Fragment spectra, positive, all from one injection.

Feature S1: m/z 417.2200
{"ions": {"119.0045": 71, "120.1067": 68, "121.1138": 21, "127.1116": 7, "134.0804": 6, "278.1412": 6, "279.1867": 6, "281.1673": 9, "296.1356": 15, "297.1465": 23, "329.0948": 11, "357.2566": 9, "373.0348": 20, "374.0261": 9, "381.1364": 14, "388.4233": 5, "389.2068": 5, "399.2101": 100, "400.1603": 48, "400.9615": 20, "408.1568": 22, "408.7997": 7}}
Precursor loses H2O to 399.2101. Low-mass fragments fit 134.0804 C5H12NO3+, 127.1116 C8H15O+. tR 2.1 min.

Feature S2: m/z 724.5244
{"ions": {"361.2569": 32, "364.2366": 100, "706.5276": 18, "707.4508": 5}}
Tentative composition C41H75NO7P+. Likely class: Glycerophospholipids. A better scan would help confirm this. tR 13.3 min.

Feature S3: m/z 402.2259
{"ions": {"107.0489": [18, "C7H7O+"], "119.0852": [100, "C9H11+"], "120.0885": 61, "121.0644": [16, "C8H9O+"], "133.0856": 23, "133.1171": 7, "145.1215": [15, "C8H17O2+"], "165.0907": [28, "C10H13O2+"], "191.1061": [25, "C12H15O2+"], "191.1432": [8, "C13H19O+"], "192.0965": 7, "235.1694": [12, "C15H23O2+ (C8H9NO3 lost)"], "283.2626": 32, "315.1793": 42, "325.0394": 10, "344.9756": 44, "345.2561": 9, "359.8627": 9, "374.1453": 9, "384.0569": 20, "385.9517": 8, "386.9286": 11}}
Likely formula C23H28O5 ([M+NH4]+, ion C23H32NO5+). tR 11.2 min.

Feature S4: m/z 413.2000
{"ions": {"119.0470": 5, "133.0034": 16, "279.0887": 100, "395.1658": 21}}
Formula candidates: C22H29N4O2S+ (score 0.29, explains 100%). tR 12.4 min.

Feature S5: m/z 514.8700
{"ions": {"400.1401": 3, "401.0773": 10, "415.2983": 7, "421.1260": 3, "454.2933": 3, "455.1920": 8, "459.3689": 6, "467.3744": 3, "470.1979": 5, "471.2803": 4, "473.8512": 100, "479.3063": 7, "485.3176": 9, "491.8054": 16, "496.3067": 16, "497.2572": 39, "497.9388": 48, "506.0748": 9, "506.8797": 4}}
Likely inorganic or metal-containing ion. A better scan would help confirm this. tR 6.9 min.

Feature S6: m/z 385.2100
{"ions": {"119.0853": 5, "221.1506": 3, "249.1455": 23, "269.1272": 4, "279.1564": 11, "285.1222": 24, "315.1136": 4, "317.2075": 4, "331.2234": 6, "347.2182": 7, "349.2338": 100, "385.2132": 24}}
Precursor loses HCl to 349.2338. Low-mass fragments fit 119.0853 C9H11+. tR 12.6 min.

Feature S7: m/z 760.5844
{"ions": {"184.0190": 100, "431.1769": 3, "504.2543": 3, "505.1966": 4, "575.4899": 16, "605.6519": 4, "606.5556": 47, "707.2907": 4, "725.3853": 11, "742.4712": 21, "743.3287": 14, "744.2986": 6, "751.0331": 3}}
Tentative composition C42H83NO8P+. Much of the strong signal is not assigned to this ion. tR 8.1 min.

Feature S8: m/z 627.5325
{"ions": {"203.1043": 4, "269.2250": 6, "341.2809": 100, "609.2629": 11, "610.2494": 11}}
Tentative composition C41H71O4+. tR 9.0 min.

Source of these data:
Species: Homo sapiens
Mass spectrometer: LTQ Orbitrap Velos
Preparation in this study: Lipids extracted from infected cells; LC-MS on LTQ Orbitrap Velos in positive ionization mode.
Treatment: icSARS-CoV infection
Dose: MOI 5
Method: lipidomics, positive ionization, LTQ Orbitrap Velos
Strain: 2B4
Material: cells
Time: 72 h post-infection
Project: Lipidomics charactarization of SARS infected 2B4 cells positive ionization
